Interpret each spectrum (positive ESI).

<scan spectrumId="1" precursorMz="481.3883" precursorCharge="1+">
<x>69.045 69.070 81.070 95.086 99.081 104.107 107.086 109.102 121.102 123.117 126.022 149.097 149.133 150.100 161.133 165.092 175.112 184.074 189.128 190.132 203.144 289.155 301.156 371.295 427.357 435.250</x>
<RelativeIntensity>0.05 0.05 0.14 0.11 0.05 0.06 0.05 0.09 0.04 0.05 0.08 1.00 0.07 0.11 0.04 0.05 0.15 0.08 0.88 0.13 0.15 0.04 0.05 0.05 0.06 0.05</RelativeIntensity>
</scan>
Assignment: By mass alone: 149.133 C11H17+, 149.097 C10H13O+, 123.117 C9H15+, 109.102 C8H13+, 107.086 C8H11+, 104.107 C5H14NO+, 99.081 C6H11O+, 95.086 C7H11+, 81.070 C6H9+, 69.070 C5H9+. Formula candidates: C29H53O5+ 0.31. RT 4.8 min.

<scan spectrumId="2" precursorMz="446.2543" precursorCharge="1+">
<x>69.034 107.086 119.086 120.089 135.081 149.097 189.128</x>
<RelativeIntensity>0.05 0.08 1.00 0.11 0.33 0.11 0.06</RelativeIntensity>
<annotation>"C4H5O+" "C8H11+" "C9H11+" "" "C9H11O+" "C10H13O+" "C13H17O+"</annotation>
</scan>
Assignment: Ion C25H36NO6+, likely [M+NH4]+ of C25H32O6; structure open. (p = 0.88). RT 4.8 min.
Candidates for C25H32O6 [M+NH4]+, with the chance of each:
Cc1ccc(C2OC(C(O)CO)C3OC(c4ccc(C)c(C)c4)OC(C)C3O2)cc1C, p=0.13
Cc1ccc(C2OC3COC(c4ccc(C(C)C)cc4)OC3C(C(O)CO)O2)cc1C, p=0.09
Cc1ccc(C2OCC3OC(c4ccc(C(C)C)cc4)OC(C(O)CO)C3O2)cc1C, p=0.05
other, p=0.73

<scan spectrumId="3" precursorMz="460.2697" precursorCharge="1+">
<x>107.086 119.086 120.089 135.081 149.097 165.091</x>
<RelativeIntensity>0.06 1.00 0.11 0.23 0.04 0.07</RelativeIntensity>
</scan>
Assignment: By mass alone: 135.081 C9H11O+, 119.086 C9H11+, 107.086 C8H11+. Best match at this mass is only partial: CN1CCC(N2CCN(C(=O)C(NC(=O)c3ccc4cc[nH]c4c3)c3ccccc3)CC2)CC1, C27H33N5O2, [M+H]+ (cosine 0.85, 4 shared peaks). RT 4.8 min.

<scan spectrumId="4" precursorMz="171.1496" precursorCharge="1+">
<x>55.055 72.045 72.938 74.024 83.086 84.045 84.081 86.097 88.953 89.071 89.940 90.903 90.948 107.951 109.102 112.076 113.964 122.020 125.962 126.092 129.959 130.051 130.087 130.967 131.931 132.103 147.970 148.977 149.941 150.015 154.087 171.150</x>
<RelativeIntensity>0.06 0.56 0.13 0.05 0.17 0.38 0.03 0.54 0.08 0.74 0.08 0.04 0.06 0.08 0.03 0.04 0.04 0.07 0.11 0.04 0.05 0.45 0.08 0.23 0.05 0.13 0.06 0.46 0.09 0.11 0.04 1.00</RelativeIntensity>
<annotation>"C4H7+" "C3H6NO+ loss of C6H13N" "" "" "C6H11+ loss of C3H8N2O" "C4H6NO+ loss of C5H13N" "C5H10N+ loss of C4H9NO" "C5H12N+ loss of C4H7NO" "" "C3H9N2O+ loss of C6H10" "" "" "" "" "C8H13+ loss of CH6N2O" "C6H10NO+ loss of C3H9N" "" "" "" "C7H12NO+ loss of C2H7N" "" "" "" "" "" "" "" "" "" "" "" "C9H19N2O+ precursor"</annotation>
</scan>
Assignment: Ion formula C9H19N2O+; adduct and structure open. A better scan would help confirm this. (p = 0.94). RT 4.8 min.
Candidates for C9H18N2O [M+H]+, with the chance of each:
3-Cyclohexyl-1,1-dimethylurea, CN(C)C(=O)NC1CCCCC1, p=0.31
other, p=0.69

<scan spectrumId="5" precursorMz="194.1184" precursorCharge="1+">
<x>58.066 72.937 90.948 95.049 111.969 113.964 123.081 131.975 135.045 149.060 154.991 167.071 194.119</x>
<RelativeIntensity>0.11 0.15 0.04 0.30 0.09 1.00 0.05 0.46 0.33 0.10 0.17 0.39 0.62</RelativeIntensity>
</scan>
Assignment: Ion C11H16NO2+, likely [M+H]+ of C11H15NO2; structure open. Some main peaks are unassigned, so the spectrum may be mixed. RT 4.8 min.

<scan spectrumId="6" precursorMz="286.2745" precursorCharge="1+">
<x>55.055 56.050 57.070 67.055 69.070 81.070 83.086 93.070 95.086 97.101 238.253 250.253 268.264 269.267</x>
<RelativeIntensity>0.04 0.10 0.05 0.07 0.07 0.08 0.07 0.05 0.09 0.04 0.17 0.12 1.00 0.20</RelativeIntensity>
<annotation>"C4H7+" "C3H6N+" "C4H9+" "C5H7+" "C5H9+" "C6H9+" "C6H11+" "C7H9+" "C7H11+" "C7H13+" "C16H32N+ loss of CH4O2" "C17H32N+ loss of 2 H2O" "C17H34NO+ loss of H2O" ""</annotation>
</scan>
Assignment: Ion C17H36NO2+, likely [M+H]+ of C17H35NO2; structure open. Class: Organooxygen compounds. (p = 0.96). RT 4.8 min.

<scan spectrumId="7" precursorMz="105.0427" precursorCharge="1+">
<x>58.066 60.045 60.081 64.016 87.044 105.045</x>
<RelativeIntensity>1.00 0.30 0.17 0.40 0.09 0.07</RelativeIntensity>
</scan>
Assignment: Ion formula C4H6N2Na+; adduct and structure open. This ion alone may not settle the call. RT 4.9 min.

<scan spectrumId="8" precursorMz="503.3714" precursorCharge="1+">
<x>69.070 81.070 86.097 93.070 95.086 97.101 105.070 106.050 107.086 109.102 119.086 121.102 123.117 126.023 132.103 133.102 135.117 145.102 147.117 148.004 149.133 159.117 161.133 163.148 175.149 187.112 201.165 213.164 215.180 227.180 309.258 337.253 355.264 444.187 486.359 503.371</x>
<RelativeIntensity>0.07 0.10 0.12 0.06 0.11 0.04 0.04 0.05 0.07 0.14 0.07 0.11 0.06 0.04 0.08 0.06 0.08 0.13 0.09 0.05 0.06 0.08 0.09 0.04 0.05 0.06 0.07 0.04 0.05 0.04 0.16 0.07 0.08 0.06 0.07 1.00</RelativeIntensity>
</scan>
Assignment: By mass alone: 163.148 C12H19+, 161.133 C12H17+, 159.117 C12H15+, 149.133 C11H17+, 147.117 C11H15+, 145.102 C11H13+, 135.117 C10H15+, 133.102 C10H13+, 132.103 C6H14NO2+, 123.117 C9H15+, 121.102 C9H13+, 119.086 C9H11+, 109.102 C8H13+, 107.086 C8H11+, 106.050 C3H8NO3+, 105.070 C8H9+, 97.101 C7H13+, 95.086 C7H11+, 93.070 C7H9+, 86.097 C5H12N+, 81.070 C6H9+, 69.070 C5H9+. RT 4.9 min.

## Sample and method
Organism: Mus musculus
MS platform: Q Exactive
Material: feces
Dataset: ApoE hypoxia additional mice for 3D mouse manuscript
